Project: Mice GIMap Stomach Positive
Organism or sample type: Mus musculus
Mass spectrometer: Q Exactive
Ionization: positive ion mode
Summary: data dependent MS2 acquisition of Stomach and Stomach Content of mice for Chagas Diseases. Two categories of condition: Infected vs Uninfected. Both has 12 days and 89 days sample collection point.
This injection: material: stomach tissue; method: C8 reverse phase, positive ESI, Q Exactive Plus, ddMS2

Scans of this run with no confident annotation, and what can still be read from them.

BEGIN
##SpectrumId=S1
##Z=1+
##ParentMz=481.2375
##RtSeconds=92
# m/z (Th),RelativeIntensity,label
70.0651,79,C4H8N+
72.0808,61,C4H10N+
84.0443,51,C4H6NO+
84.0807,67,C5H10N+
86.0965,48,C5H12N+
165.0270,66,C5H6N2NaO3+
191.0424,44,C7H8N2NaO3+
208.0693,45,C7H11N3NaO3+
226.0793,114,C7H13N3NaO4+
293.1579,71,C12H22N4NaO3+
339.1633,171,C13H24N4NaO5+
368.1540,95,C13H23N5NaO6+
410.2005,191,C16H29N5NaO6+ (loss of C3H5NO)
481.2374,1000,C19H34N6NaO7+ precursor
END
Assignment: Ion C19H34N6NaO7+, likely [M+Na]+ of C19H34N6O7; structure open. This scan alone may not settle the call. Confidence 0.80.

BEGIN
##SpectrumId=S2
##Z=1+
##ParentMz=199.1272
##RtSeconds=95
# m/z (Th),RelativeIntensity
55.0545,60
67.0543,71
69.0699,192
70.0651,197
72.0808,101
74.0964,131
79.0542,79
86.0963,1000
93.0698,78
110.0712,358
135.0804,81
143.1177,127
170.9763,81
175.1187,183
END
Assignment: Low-mass fragments fit 93.0698 C7H9+, 86.0963 C5H12N+, 79.0542 C6H7+, 74.0964 C4H12N+, 72.0808 C4H10N+, 70.0651 C4H8N+, 69.0699 C5H9+, 67.0543 C5H7+, 55.0545 C4H7+.

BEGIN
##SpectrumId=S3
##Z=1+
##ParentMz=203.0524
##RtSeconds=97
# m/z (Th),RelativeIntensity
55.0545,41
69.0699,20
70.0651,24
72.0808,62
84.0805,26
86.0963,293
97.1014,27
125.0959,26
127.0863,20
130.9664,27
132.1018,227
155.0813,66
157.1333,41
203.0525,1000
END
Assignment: Unknown.
